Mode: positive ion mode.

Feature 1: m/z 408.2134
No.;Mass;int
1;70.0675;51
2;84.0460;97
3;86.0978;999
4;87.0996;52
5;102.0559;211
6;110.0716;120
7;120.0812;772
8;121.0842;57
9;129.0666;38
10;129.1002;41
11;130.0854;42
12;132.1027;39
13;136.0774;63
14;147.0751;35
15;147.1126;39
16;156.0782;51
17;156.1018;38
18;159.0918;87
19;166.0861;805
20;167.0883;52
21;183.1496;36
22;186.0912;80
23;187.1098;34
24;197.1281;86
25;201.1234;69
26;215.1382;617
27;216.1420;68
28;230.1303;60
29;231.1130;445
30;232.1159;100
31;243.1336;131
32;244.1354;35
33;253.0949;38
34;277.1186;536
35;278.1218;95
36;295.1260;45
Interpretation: The ion is C20H30N3O6+. Retention time: 3.6 min.
Annotated peaks: 277.1186 C14H17N2O4+ loss of C6H13NO2; 243.1336 C11H19N2O4+ loss of C9H11NO2; 231.1130 C13H15N2O2+ loss of C7H15NO4; 201.1234 C9H17N2O3+; 197.1281 C10H17N2O2+; 186.0912 C12H12NO+; 166.0861 C9H12NO2+; 159.0918 C10H11N2+; 110.0716 C5H8N3+; 102.0559 C4H8NO2+

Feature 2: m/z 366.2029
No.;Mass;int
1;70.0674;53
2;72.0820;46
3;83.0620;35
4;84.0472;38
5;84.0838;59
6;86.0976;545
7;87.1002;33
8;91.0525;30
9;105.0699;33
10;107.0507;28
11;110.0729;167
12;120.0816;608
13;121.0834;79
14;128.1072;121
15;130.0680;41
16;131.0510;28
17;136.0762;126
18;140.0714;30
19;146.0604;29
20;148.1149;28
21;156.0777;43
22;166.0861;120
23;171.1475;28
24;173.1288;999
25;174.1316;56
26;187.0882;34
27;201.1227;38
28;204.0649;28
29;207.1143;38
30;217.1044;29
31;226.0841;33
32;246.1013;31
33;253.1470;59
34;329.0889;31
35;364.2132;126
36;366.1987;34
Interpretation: [M+H]+ of C18H27N3O5; a weak lead is Ser-Leu-Phe, CC(C)CC(NC(=O)C(N)CO)C(=O)NC(Cc1ccccc1)C(=O)O or something close to it. Likely class: Polypeptides. Retention time: 3.6 min.
Annotated peaks: 366.1987 C18H28N3O5+ precursor; 173.1288 C8H17N2O2+ loss of C10H11NO3; 166.0861 C9H12NO2+; 156.0777 C6H10N3O2+; 136.0762 C8H10NO+; 128.1072 C7H14NO+
Possible structures for C18H27N3O5 [M+H]+ (probability): Ser-Leu-Phe, CC(C)CC(NC(=O)C(N)CO)C(=O)NC(Cc1ccccc1)C(=O)O: 0.25; Ser-Ile-Phe, CCC(C)C(NC(=O)C(N)CO)C(=O)NC(Cc1ccccc1)C(=O)O: 0.07; something else: 0.68

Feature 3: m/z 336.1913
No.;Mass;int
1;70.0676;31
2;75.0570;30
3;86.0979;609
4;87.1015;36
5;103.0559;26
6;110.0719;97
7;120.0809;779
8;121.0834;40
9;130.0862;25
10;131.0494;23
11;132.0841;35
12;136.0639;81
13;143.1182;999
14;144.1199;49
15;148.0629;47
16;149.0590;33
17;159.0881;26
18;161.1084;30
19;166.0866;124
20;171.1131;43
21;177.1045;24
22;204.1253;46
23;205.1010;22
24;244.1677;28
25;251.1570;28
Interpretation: [M+H]+ of C17H25N3O4; a weak lead is Gly-Leu-Phe, CC(C)CC(NC(=O)CN)C(=O)NC(Cc1ccccc1)C(=O)O or something close to it. A better scan would help confirm this. Retention time: 3.7 min.
Annotated peaks: 171.1131 C8H15N2O2+ loss of C9H11NO2; 166.0866 C9H12NO2+ loss of C8H14N2O2; 143.1182 C7H15N2O+ loss of C10H11NO3; 110.0719 C5H8N3+
Possible structures for C17H25N3O4 [M+H]+ (probability): Gly-Leu-Phe, CC(C)CC(NC(=O)CN)C(=O)NC(Cc1ccccc1)C(=O)O: 0.18; Leu-Gly-Phe, CC(C)CC(N)C(=O)NCC(=O)NC(Cc1ccccc1)C(=O)O: 0.05; Gly-Ile-Phe, CCC(C)C(NC(=O)CN)C(=O)NC(Cc1ccccc1)C(=O)O: 0.05; Gly-Phe-Leu, CC(C)CC(NC(=O)C(Cc1ccccc1)NC(=O)CN)C(=O)O: 0.03; something else: 0.69

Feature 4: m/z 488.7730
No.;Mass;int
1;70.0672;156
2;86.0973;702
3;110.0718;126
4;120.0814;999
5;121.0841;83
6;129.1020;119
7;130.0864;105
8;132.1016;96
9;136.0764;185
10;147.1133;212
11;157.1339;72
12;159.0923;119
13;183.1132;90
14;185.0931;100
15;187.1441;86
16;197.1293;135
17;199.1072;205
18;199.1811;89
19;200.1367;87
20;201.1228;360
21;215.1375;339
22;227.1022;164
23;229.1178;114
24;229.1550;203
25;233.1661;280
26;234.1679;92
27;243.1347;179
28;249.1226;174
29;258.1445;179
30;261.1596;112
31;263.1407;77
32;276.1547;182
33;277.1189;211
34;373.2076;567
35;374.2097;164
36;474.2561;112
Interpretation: Low-mass fragments fit 159.0923 C10H11N2+, 157.1339 C8H17N2O+, 147.1133 C6H15N2O2+, 136.0764 C8H10NO+, 130.0864 C6H12NO2+, 129.1020 C6H13N2O+, 110.0718 C5H8N3+. Possible markers: 136.0764 (tyrosine immonium). Retention time: 3.7 min.

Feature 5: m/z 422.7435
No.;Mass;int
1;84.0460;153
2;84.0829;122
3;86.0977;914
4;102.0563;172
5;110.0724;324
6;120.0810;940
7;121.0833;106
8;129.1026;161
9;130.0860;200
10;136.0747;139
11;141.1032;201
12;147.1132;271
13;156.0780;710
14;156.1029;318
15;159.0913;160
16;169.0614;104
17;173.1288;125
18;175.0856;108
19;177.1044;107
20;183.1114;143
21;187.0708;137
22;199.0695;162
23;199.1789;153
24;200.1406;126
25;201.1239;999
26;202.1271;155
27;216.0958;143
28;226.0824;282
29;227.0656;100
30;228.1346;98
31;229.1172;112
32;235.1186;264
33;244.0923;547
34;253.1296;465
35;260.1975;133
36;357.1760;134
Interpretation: Low-mass fragments fit 173.1288 C8H17N2O2+, 169.0614 C7H9N2O3+, 147.1132 C6H15N2O2+, 130.0860 C6H12NO2+, 129.1026 C6H13N2O+. Retention time: 3.7 min.

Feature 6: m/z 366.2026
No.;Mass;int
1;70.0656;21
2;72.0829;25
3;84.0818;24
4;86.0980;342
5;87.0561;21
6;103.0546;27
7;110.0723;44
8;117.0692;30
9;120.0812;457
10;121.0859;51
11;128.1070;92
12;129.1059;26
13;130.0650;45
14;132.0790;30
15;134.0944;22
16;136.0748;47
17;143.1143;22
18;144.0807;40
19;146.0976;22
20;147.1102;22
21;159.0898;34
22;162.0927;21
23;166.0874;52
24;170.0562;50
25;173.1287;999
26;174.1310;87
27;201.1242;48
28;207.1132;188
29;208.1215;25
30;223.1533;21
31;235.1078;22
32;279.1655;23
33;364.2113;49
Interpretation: [M+H]+ of C18H27N3O5; a weak lead is Ser-Leu-Phe, CC(C)CC(NC(=O)C(N)CO)C(=O)NC(Cc1ccccc1)C(=O)O or something close to it. Likely class: Polypeptides. Retention time: 3.7 min.
Annotated peaks: 207.1132 C11H15N2O2+ loss of C7H13NO3; 201.1242 C9H17N2O3+ loss of C9H11NO2; 173.1287 C8H17N2O2+ loss of C10H11NO3; 170.0562 C6H8N3O3+ loss of C12H20O2; 166.0874 C9H12NO2+; 144.0807 C10H10N+; 130.0650 C9H8N+; 128.1070 C7H14NO+; 110.0723 C5H8N3+
Possible structures for C18H27N3O5 [M+H]+ (probability): Ser-Leu-Phe, CC(C)CC(NC(=O)C(N)CO)C(=O)NC(Cc1ccccc1)C(=O)O: 0.26; Ser-Ile-Phe, CCC(C)C(NC(=O)C(N)CO)C(=O)NC(Cc1ccccc1)C(=O)O: 0.07; something else: 0.67

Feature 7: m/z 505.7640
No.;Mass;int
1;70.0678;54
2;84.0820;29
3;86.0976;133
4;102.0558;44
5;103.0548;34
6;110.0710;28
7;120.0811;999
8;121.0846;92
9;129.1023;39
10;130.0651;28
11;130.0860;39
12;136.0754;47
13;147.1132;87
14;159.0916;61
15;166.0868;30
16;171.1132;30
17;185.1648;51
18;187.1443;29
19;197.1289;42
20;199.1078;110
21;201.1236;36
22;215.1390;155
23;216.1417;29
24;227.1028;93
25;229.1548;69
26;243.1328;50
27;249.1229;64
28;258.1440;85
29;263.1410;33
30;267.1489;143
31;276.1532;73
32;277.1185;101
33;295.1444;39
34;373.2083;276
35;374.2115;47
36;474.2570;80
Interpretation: Low-mass fragments fit 159.0916 C10H11N2+, 147.1132 C6H15N2O2+. Retention time: 3.7 min.

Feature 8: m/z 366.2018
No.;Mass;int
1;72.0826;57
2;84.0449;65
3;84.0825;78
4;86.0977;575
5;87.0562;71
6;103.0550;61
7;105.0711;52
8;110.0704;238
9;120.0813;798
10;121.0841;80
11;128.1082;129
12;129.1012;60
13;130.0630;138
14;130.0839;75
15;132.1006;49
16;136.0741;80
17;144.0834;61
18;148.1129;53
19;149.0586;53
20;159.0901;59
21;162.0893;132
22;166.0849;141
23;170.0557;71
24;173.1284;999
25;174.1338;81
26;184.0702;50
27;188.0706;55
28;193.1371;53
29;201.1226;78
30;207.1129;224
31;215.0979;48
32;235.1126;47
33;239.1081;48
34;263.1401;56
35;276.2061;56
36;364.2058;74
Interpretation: [M+H]+ of C18H27N3O5; a weak lead is Leu-Ser-Phe, CC(C)CC(N)C(=O)NC(CO)C(=O)NC(Cc1ccccc1)C(=O)O or something close to it. Likely class: Polypeptides. Retention time: 3.7 min.
Annotated peaks: 263.1401 C14H19N2O3+ loss of C4H9NO2; 235.1126 C17H15O+ loss of CH13N3O4; 207.1129 C11H15N2O2+ loss of C7H13NO3; 188.0706 C11H10NO2+ loss of C7H18N2O3; 173.1284 C8H17N2O2+ loss of C10H11NO3; 170.0557 C6H8N3O3+ loss of C12H20O2; 148.1129 C10H14N+; 128.1082 C7H14NO+; 103.0550 C8H7+; 87.0562 C3H7N2O+; 84.0449 C4H6NO+

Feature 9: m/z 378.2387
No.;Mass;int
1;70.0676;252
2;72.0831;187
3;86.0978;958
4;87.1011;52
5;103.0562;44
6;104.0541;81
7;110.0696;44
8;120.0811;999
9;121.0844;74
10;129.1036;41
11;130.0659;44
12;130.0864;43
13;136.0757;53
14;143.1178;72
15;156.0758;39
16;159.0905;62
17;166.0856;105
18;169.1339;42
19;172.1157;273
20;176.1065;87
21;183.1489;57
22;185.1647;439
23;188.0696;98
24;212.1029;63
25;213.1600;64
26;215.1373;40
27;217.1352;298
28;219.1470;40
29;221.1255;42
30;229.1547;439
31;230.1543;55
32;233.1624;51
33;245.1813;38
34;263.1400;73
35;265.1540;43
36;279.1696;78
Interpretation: [M+H]+ of C20H31N3O4; a weak lead is Val-Leu-Phe, CC(C)CC(NC(=O)C(N)C(C)C)C(=O)NC(Cc1ccccc1)C(=O)O or something close to it. Likely class: Polypeptides. Retention time: 3.8 min.
Annotated peaks: 263.1400 C14H19N2O3+ loss of C6H13NO; 230.1543 C15H20NO+ loss of C5H12N2O3; 229.1547 C11H21N2O3+ loss of C9H11NO; 213.1600 C11H21N2O2+ loss of C9H11NO2; 212.1029 C9H14N3O3+ loss of C11H18O; 185.1647 C10H21N2O+ loss of C10H11NO3; 183.1489 C10H19N2O+ loss of C10H13NO3; 176.1065 C11H14NO+; 169.1339 C9H17N2O+; 166.0856 C9H12NO2+; 143.1178 C7H15N2O+; 136.0757 C8H10NO+; 130.0864 C6H12NO2+; 130.0659 C9H8N+

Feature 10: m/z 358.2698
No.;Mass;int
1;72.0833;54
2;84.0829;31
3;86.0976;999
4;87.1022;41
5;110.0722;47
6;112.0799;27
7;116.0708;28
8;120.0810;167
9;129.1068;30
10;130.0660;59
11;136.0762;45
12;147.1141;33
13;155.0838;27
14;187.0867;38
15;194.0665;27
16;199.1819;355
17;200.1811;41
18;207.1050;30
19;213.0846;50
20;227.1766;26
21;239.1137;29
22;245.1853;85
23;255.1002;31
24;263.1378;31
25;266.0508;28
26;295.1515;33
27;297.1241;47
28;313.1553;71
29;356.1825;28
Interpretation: The ion is C18H36N3O4+. A better scan would help confirm this. Retention time: 3.8 min.

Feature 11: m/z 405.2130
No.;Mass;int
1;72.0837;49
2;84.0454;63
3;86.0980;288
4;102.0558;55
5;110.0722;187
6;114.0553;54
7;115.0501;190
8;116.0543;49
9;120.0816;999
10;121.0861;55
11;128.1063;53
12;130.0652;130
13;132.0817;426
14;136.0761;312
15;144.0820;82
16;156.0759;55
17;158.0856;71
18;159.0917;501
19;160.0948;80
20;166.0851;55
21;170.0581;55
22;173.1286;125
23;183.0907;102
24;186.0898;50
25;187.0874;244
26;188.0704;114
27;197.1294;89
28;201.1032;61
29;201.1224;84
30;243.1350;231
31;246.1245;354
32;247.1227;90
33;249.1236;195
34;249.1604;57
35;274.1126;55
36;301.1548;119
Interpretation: [M+H]+ of C20H28N4O5; a weak lead is CCC(C)C(NC(=O)C(Cc1c[nH]c2ccccc12)NC(=O)C(N)CO)C(=O)O or something close to it. Likely class: Carboxylic acids and derivatives. Retention time: 3.8 min.
Annotated peaks: 301.1548 C17H21N2O3+ loss of C3H8N2O2; 249.1604 C14H21N2O2+ loss of C6H8N2O3; 249.1236 C13H17N2O3+ loss of C7H12N2O2; 247.1227 C17H15N2+ loss of C3H14N2O5; 246.1245 C13H16N3O2+ loss of C7H13NO3; 243.1350 C11H19N2O4+ loss of C9H10N2O; 201.1032 C12H13N2O+; 197.1294 C10H17N2O2+; 188.0704 C11H10NO2+; 187.0874 C11H11N2O+; 173.1286 C8H17N2O2+; 159.0917 C10H11N2+; 144.0820 C10H10N+; 136.0761 C8H10NO+; 132.0817 C9H10N+; 130.0652 C9H8N+; 128.1063 C7H14NO+; 115.0501 C4H7N2O2+; 114.0553 C5H8NO2+; 110.0722 C5H8N3+; 102.0558 C4H8NO2+; 84.0454 C4H6NO+
Possible structures for C20H28N4O5 [M+H]+ (probability): CCC(C)C(NC(=O)C(Cc1c[nH]c2ccccc12)NC(=O)C(N)CO)C(=O)O: 0.17; CC(C)CC(NC(=O)C(Cc1c[nH]c2ccccc12)NC(=O)C(N)CO)C(=O)O: 0.10; something else: 0.73

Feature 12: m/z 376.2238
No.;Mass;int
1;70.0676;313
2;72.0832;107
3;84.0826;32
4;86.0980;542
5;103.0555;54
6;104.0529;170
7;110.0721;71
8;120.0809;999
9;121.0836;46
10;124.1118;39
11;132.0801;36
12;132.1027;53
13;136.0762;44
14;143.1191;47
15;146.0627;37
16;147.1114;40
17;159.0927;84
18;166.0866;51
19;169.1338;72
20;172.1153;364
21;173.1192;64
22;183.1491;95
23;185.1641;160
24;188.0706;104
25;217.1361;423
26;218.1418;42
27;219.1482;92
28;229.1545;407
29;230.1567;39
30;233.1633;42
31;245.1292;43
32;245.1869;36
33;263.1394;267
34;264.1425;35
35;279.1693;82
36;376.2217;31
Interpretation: Low-mass fragments fit 169.1338 C9H17N2O+, 166.0866 C9H12NO2+. Retention time: 3.8 min.

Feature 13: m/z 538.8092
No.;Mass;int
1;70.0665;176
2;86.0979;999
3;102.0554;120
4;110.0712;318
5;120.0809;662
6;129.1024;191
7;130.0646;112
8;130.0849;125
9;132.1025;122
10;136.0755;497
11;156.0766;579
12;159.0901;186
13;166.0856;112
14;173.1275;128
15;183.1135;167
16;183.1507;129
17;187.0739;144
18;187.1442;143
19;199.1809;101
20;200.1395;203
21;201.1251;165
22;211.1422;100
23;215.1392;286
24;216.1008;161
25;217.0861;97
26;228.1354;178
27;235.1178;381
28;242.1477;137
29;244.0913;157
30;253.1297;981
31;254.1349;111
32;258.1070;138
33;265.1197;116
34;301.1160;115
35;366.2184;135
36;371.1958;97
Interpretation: Low-mass fragments fit 156.0766 C6H10N3O2+, 136.0755 C8H10NO+, 132.1025 C6H14NO2+, 129.1024 C6H13N2O+, 110.0712 C5H8N3+, 102.0554 C4H8NO2+. Possible markers: 136.0755 (tyrosine immonium), 110.0712 (histidine immonium). Retention time: 3.9 min.

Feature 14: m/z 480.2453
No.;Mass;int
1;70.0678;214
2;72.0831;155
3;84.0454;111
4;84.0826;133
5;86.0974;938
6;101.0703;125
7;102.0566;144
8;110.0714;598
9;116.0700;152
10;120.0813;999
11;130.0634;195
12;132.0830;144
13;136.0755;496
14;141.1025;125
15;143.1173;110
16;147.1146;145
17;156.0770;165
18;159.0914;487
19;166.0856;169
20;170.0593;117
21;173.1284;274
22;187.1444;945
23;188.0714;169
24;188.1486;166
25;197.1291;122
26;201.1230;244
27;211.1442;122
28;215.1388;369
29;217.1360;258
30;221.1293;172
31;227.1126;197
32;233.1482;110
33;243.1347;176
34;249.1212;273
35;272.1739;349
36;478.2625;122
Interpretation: Ion formula probably C22H39KN3O6+. Another ion of the same compound would help confirm this. Retention time: 3.9 min.
Annotated peaks: 272.1739 C11H27KN3O2+; 243.1347 C11H19N2O4+; 221.1293 C12H17N2O2+; 217.1360 C13H22K+; 215.1388 C10H19N2O3+; 211.1442 C11H19N2O2+; 201.1230 C9H17N2O3+; 197.1291 C10H17N2O2+; 188.0714 C11H10NO2+; 187.1444 C9H19N2O2+; 173.1284 C8H17N2O2+; 166.0856 C9H12NO2+; 159.0914 C10H11N2+; 156.0770 C6H10N3O2+; 143.1173 C7H15N2O+; 141.1025 C7H13N2O+; 136.0755 C8H10NO+; 116.0700 C5H10NO2+; 110.0714 C5H8N3+; 101.0703 C4H9N2O+; 86.0974 C5H12N+; 84.0454 C4H6NO+

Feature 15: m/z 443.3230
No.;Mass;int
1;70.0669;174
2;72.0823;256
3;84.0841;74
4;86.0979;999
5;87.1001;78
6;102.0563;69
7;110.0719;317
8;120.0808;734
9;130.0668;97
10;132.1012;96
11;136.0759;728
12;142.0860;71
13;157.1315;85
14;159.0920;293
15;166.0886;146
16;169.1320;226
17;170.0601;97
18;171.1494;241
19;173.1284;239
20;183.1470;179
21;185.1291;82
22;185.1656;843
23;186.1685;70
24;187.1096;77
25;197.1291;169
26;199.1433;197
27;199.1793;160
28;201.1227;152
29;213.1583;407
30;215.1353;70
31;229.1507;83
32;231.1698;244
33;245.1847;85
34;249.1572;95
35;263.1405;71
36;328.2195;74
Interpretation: Ion formula probably C22H43N4O5+. Retention time: 3.9 min.
Annotated peaks: 231.1698 C11H23N2O3+; 197.1291 C10H17N2O2+; 185.1656 C10H21N2O+; 185.1291 C9H17N2O2+; 173.1284 C8H17N2O2+; 171.1494 C9H19N2O+; 170.0601 C11H8NO+; 159.0920 C10H11N2+; 142.0860 C7H12NO2+; 136.0759 C8H10NO+; 110.0719 C5H8N3+

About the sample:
Species: Mus musculus
Instrument: maXis
Study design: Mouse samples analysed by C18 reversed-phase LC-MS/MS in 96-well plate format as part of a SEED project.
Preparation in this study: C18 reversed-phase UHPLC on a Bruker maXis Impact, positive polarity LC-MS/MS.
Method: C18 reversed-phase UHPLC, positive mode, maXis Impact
Study: SEED - select analysis files
MassIVE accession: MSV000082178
